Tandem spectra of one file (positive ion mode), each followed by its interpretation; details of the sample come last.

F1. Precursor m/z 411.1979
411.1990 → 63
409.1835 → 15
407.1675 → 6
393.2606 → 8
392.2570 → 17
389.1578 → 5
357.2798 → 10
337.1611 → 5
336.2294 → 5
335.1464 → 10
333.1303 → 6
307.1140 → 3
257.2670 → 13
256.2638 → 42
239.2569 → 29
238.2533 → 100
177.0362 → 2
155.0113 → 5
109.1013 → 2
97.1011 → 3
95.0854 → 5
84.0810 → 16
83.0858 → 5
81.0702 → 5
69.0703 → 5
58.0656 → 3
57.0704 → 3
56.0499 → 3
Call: Fragments with one fitting formula: 95.0854 C7H11+, 84.0810 C5H10N+, 81.0702 C6H9+. Possible markers: 84.0810 (lysine or pipecolate immonium). Candidate ion formulas, none certain: C17H35N2O5S2+ 0.12. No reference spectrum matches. Retention time: 5.7 min.

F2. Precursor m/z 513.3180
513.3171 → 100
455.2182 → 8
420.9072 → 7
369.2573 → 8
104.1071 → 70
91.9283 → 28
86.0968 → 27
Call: Fragments with one fitting formula: 104.1071 C5H14NO+, 86.0968 C5H12N+. Possible markers: 104.1071 (choline), 86.0968 (leucine or isoleucine immonium). No formula scored well. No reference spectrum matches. Retention time: 5.6 min.

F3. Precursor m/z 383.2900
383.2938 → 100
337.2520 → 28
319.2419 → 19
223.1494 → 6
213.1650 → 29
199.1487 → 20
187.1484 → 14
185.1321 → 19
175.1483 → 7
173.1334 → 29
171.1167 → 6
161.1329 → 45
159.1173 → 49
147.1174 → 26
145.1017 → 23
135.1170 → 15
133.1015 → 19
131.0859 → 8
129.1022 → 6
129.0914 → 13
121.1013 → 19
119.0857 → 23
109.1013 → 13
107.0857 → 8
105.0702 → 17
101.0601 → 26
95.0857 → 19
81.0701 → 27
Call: Fragments with one fitting formula: 173.1334 C13H17+, 171.1167 C13H15+, 161.1329 C12H17+, 159.1173 C12H15+, 147.1174 C11H15+, 145.1017 C11H13+, 135.1170 C10H15+, 133.1015 C10H13+, 131.0859 C10H11+, 129.1022 C6H13N2O+, 129.0914 C7H13O2+, 121.1013 C9H13+, 119.0857 C9H11+, 109.1013 C8H13+, 107.0857 C8H11+, 105.0702 C8H9+, 101.0601 C5H9O2+, 95.0857 C7H11+, 81.0701 C6H9+. Candidate ion formulas, none certain: C21H39N2O4+ 0.49. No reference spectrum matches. Retention time: 5.6 min.

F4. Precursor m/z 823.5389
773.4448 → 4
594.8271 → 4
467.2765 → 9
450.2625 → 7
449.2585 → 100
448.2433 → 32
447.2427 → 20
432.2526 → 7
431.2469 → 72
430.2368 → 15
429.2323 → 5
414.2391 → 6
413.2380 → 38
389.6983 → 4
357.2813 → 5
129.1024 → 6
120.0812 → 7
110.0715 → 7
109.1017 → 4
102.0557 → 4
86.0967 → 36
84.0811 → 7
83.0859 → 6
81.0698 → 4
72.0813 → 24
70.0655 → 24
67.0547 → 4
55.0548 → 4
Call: Fragments with one fitting formula: 129.1024 C6H13N2O+, 120.0812 C8H10N+, 110.0715 C5H8N3+, 86.0967 C5H12N+, 84.0811 C5H10N+, 83.0859 C6H11+, 72.0813 C4H10N+, 70.0655 C4H8N+. Possible markers: 86.0967 (leucine or isoleucine immonium), 70.0655 (proline immonium). No formula scored well. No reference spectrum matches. Retention time: 5.7 min.

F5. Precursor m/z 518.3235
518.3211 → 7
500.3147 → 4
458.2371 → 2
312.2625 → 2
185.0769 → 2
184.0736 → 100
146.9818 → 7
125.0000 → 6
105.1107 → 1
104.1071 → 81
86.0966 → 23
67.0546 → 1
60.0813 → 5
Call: Likely formula C26H48NO7P ([M+H]+, ion C26H49NO7P+). Retention time: 5.7 min.
Peak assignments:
m/z 518.3211 C26H49NO7P+ precursor
m/z 184.0736 C5H15NO4P+
m/z 125.0000 C2H6O4P+
m/z 104.1071 C5H14NO+
m/z 86.0966 C5H12N+
m/z 60.0813 C3H10N+

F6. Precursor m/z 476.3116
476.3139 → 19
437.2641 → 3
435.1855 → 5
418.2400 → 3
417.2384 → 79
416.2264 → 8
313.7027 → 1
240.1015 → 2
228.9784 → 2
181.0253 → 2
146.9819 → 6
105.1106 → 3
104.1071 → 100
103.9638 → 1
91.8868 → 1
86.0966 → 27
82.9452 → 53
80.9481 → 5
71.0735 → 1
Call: Probably LPC O-14:0, C22H48NO6P, as [M+Na]+. Retention time: 5.8 min.
Peak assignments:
m/z 476.3139 C22H48NNaO6P+ precursor
m/z 417.2384 C19H39NaO6P+
m/z 146.9819 C2H5NaO4P+
m/z 104.1071 C5H14NO+
m/z 86.0966 C5H12N+

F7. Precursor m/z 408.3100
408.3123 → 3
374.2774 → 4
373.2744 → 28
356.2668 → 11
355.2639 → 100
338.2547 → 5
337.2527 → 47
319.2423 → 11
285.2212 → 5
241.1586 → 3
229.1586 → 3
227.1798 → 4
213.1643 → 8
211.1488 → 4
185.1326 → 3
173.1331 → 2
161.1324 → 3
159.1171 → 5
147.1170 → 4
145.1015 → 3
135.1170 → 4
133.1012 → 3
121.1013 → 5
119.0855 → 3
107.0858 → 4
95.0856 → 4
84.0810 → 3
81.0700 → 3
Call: Tentatively 7alpha-hydroxy-3-oxo-5beta-cholan-24-oate, CC(CCC(=O)O)C1CCC2C3C(O)CC4CC(=O)CCC4(C)C3CCC12C or a related isomer (C24H38O4, [M+NH4]+). Class: Steroids and steroid derivatives. Retention time: 5.8 min.
Peak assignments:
m/z 408.3123 C24H42NO4+ precursor
m/z 373.2744 C24H37O3+
m/z 355.2639 C24H35O2+
m/z 337.2527 C24H33O+
m/z 319.2423 C24H31+
m/z 213.1643 C16H21+
m/z 211.1488 C16H19+
m/z 159.1171 C12H15+
m/z 121.1013 C9H13+
Ranked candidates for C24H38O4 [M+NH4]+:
Apocholic acid, CC(CCC(=O)O)C1CCC2=C3CCC4CC(O)CCC4(C)C3CC(O)C21C (30%)
7alpha-hydroxy-3-oxo-5beta-cholan-24-oate, CC(CCC(=O)O)C1CCC2C3C(O)CC4CC(=O)CCC4(C)C3CCC12C (12%)
other (58%)

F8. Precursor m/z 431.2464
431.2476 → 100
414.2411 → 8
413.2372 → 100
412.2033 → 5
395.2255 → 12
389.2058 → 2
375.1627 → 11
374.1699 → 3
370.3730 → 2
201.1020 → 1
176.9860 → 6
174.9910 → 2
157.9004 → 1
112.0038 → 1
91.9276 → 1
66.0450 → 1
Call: Neutral losses: H2O to 413.2372, 2 H2O to 395.2255. Candidate ion formulas, none certain: C25H36ClN2O2+ 0.20. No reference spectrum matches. Retention time: 5.7 min.

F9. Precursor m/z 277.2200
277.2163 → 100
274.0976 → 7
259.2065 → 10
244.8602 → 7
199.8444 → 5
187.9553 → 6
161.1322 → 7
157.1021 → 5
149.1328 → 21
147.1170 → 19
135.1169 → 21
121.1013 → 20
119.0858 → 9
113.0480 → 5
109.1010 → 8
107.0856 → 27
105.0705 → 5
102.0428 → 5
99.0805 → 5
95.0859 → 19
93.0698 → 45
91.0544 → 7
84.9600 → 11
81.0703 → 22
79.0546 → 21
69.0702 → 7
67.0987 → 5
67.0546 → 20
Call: Fragments with one fitting formula: 69.0702 C5H9+, 67.0546 C5H7+. Candidate ion formulas, none certain: C15H33O2S+ 0.22. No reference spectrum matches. Retention time: 5.5 min.

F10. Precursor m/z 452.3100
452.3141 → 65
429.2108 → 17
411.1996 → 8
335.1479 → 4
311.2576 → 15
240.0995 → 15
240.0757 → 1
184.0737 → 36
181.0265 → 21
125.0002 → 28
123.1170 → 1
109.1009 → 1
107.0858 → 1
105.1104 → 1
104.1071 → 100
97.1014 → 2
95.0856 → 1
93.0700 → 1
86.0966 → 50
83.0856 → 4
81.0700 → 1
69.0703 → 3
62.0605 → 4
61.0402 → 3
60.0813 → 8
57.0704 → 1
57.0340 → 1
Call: Fragments with one fitting formula: 104.1071 C5H14NO+, 86.0966 C5H12N+, 60.0813 C3H10N+. Possible markers: 104.1071 (choline). No formula scored well. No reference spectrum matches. Retention time: 5.8 min.

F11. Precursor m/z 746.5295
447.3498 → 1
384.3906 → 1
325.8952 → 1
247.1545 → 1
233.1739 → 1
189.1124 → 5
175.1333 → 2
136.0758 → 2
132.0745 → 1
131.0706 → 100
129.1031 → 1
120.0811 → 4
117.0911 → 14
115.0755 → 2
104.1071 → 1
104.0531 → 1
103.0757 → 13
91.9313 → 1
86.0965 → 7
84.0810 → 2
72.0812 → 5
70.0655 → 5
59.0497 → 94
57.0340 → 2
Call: Tentative composition C36H76NO14+. Retention time: 5.8 min.
Peak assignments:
m/z 189.1124 C9H17O4+
m/z 131.0706 C6H11O3+
m/z 117.0911 C6H13O2+
m/z 103.0757 C5H11O2+
m/z 59.0497 C3H7O+

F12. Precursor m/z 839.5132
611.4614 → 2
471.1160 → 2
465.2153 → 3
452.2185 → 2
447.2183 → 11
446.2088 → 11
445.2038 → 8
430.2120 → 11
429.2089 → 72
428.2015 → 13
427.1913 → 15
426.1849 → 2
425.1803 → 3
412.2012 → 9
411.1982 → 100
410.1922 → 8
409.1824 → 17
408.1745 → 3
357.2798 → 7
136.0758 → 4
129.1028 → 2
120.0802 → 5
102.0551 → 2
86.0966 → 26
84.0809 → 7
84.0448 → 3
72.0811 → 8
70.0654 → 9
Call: Fragments with one fitting formula: 86.0966 C5H12N+, 84.0809 C5H10N+, 72.0811 C4H10N+, 70.0654 C4H8N+. Possible markers: 86.0966 (leucine or isoleucine immonium). No formula scored well. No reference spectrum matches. Retention time: 5.7 min.

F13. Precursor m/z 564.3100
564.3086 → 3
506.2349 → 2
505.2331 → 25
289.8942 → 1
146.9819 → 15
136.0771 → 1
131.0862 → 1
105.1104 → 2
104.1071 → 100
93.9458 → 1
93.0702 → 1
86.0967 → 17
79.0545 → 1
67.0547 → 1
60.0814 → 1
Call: Fragments with one fitting formula: 104.1071 C5H14NO+, 86.0967 C5H12N+. Possible markers: 104.1071 (choline), 86.0967 (leucine or isoleucine immonium). No formula scored well. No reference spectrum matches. Retention time: 5.8 min.

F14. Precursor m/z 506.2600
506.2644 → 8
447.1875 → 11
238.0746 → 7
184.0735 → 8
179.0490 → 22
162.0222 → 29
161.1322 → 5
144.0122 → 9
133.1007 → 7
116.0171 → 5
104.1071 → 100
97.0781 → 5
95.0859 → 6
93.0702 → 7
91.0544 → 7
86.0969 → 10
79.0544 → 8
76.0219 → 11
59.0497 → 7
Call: Neutral losses: C3H9N to 447.1875. Fragments with one fitting formula: 161.1322 C12H17+, 133.1007 C10H13+, 104.1071 C5H14NO+, 95.0859 C7H11+, 93.0702 C7H9+, 91.0544 C7H7+, 86.0969 C5H12N+, 79.0544 C6H7+, 59.0497 C3H7O+. Possible markers: 104.1071 (choline). No formula scored well. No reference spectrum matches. Retention time: 5.6 min.

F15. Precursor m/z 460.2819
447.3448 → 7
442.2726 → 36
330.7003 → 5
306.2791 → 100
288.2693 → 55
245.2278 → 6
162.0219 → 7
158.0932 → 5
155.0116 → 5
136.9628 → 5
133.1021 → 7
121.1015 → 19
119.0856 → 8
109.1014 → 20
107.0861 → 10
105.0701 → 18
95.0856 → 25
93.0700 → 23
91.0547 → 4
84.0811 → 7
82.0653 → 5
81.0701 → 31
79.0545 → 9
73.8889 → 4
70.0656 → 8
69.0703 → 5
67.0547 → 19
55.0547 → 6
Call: Probably LPE O-18:4, C23H42NO6P, as [M+H]+. Retention time: 5.8 min.
Peak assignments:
m/z 442.2726 C23H41NO5P+
m/z 306.2791 C20H36NO+
m/z 288.2693 C20H34N+
m/z 245.2278 C18H29+
m/z 155.0116 C3H8O5P+
m/z 136.9628 C2H2O5P+
m/z 133.1021 C10H13+
m/z 121.1015 C9H13+
m/z 119.0856 C9H11+
m/z 109.1014 C8H13+
m/z 107.0861 C8H11+
m/z 105.0701 C8H9+
m/z 95.0856 C7H11+
m/z 93.0700 C7H9+
m/z 91.0547 C7H7+
m/z 84.0811 C5H10N+
m/z 82.0653 C5H8N+
m/z 81.0701 C6H9+
m/z 79.0545 C6H7+
m/z 70.0656 C4H8N+
m/z 69.0703 C5H9+
m/z 67.0547 C5H7+
m/z 55.0547 C4H7+

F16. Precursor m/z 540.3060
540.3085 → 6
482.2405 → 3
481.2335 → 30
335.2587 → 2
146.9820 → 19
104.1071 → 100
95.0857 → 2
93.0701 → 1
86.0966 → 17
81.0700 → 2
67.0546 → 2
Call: Likely formula C26H48NO7P ([M+Na]+, ion C26H48NNaO7P+). Retention time: 5.7 min.
Peak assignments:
m/z 540.3085 C26H48NNaO7P+ precursor
m/z 481.2335 C23H39NaO7P+
m/z 146.9820 C2H5NaO4P+
m/z 104.1071 C5H14NO+
m/z 86.0966 C5H12N+

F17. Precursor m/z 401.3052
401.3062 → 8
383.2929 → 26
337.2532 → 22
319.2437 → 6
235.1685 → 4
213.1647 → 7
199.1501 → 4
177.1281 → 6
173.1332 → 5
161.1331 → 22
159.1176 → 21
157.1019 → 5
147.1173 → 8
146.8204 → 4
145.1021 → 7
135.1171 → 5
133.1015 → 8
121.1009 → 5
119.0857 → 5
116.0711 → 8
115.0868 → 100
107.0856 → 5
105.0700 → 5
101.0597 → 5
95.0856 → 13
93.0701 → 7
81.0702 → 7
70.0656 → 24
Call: Fragments with one fitting formula: 173.1332 C13H17+, 161.1331 C12H17+, 159.1176 C12H15+, 147.1173 C11H15+, 145.1021 C11H13+, 135.1171 C10H15+, 133.1015 C10H13+, 121.1009 C9H13+, 116.0711 C5H10NO2+, 115.0868 C5H11N2O+, 101.0597 C5H9O2+, 95.0856 C7H11+, 93.0701 C7H9+, 81.0702 C6H9+, 70.0656 C4H8N+. Possible markers: 70.0656 (proline immonium). No formula scored well. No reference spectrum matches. Retention time: 5.6 min.

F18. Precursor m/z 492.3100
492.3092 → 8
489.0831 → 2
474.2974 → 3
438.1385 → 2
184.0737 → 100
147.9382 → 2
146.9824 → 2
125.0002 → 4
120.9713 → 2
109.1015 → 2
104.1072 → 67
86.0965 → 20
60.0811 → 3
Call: Tentatively the lipid LPC 16:2 (C24H46NO7P, [M+H]+). Retention time: 5.5 min.
Peak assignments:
m/z 492.3092 C24H47NO7P+ precursor
m/z 184.0737 C5H15NO4P+
m/z 125.0002 C2H6O4P+
m/z 104.1072 C5H14NO+
m/z 86.0965 C5H12N+

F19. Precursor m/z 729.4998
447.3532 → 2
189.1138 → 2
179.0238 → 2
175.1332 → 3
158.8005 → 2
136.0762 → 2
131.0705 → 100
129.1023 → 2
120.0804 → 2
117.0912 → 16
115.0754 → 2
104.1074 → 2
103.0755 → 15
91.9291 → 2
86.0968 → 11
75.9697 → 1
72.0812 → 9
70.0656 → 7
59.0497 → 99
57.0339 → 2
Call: Fragments with one fitting formula: 131.0705 C6H11O3+, 117.0912 C6H13O2+, 103.0755 C5H11O2+, 86.0968 C5H12N+, 72.0812 C4H10N+, 70.0656 C4H8N+, 59.0497 C3H7O+. No formula scored well. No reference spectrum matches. Retention time: 5.8 min.

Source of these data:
Species: Mus musculus
Acquired on: Q Exactive
Study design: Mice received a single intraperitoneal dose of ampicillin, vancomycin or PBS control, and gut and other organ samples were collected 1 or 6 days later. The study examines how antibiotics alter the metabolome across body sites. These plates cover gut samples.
Extract: methanol-water (1:1)
Method: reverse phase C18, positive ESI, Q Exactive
Title: ABX 3D Mouse Plates 1-16
Tags: 3DMouse
MassIVE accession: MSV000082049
